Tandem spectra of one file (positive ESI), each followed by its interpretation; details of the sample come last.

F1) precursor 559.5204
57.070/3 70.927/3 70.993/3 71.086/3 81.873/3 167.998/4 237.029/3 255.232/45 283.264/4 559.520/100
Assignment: Tentative composition C36H67N2O2+. (p = 0.53). It comes off at 449 s.
Peak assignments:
- 559.520 C36H67N2O2+ precursor
- 283.264 C18H35O2+
- 255.232 C16H31O2+
- 71.086 C5H11+
- 57.070 C4H9+

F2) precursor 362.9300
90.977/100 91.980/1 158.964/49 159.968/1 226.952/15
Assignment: Reads as salt cluster ion (C2H9O10SNa6+). (p = 0.97). It comes off at 461 s.

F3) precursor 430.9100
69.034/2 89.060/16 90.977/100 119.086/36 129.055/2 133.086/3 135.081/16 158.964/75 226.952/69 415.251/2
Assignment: Likely inorganic or metal-containing ion. (p = 0.80). It comes off at 446 s.

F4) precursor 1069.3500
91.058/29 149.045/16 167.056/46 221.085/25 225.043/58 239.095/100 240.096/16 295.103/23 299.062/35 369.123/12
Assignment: Likely siloxane background ion. (p = 0.95). It comes off at 455 s.

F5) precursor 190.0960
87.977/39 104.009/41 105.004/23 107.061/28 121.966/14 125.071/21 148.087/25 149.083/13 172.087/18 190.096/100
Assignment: By mass alone: 107.061 C6H7N2+. It comes off at 457 s.

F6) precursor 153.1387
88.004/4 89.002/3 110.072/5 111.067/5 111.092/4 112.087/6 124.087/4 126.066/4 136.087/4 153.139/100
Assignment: Tentative composition C9H17N2+. This scan alone may not settle the call. It comes off at 450 s.

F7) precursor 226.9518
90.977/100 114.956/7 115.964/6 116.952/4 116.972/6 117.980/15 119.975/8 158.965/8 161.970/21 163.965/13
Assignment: Likely inorganic or metal-containing ion. (p = 0.80). It comes off at 456 s.

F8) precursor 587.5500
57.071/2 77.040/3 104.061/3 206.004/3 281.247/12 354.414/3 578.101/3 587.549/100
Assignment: [M+Na]+ of C36H72N2O2; a weak lead is N-[2-(hexadecanoylamino)ethyl]octadecanamide, CCCCCCCCCCCCCCCCCC(=O)NCCNC(=O)CCCCCCCCCCCCCCC or something close to it. This ion alone may not settle the call. (p = 0.69). It comes off at 442 s.
Peak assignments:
- 587.549 C36H72N2NaO2+ precursor
- 57.071 C4H9+

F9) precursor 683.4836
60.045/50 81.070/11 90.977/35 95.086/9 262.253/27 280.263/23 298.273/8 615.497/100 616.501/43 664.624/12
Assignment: By mass alone: 95.086 C7H11+, 81.070 C6H9+, 60.045 C2H6NO+. It comes off at 452 s.

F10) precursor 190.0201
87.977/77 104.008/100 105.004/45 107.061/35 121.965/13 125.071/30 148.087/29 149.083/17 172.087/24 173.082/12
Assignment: No annotation. It comes off at 448 s.

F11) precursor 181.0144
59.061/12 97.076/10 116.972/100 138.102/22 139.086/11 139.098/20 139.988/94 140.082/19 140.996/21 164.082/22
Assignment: Reads as nickel adduct ion (NiC6H9N3+). (p = 0.54). It comes off at 442 s.

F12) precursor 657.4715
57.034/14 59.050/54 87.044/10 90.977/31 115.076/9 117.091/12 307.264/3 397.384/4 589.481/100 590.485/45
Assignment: By mass alone: 87.044 C4H7O2+, 59.050 C3H7O+, 57.034 C3H5O+. It comes off at 459 s.

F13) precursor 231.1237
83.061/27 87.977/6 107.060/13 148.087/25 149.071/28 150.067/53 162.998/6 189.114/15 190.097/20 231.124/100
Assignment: Ion formula C12H15N4O+; adduct and structure open. This scan alone may not settle the call. (p = 0.96). It comes off at 456 s.
Peak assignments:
- 231.124 C12H15N4O+ precursor
- 190.097 C10H12N3O+ (C2H3N lost)
- 189.114 C10H13N4+ (C2H2O lost)
- 150.067 C7H8N3O+ (C5H7N lost)
- 149.071 C8H9N2O+ (C4H6N2 lost)
- 148.087 C8H10N3+ (C4H5NO lost)
- 107.060 C6H7N2+ (C6H8N2O lost)
- 83.061 C4H7N2+ (C8H8N2O lost)

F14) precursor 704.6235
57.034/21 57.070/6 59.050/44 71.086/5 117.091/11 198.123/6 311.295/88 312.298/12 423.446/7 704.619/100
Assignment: By mass alone: 71.086 C5H11+, 59.050 C3H7O+, 57.070 C4H9+, 57.034 C3H5O+. Tentative formulas, best first: C44H82NO5+, score 0.19. It comes off at 454 s.

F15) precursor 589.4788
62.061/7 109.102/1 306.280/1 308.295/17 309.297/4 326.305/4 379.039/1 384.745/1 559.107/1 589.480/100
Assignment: By mass alone: 109.102 C8H13+, 62.061 C2H8NO+. It comes off at 445 s.

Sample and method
Source: Homo sapiens
Instrument: Q Exactive
This injection: time: day 7; method: C18 reverse phase, positive ESI, Q Exactive; material: feces; extract: ethanol-water (9:1)
Tags: SEED, untargeted metabolomics, fecal
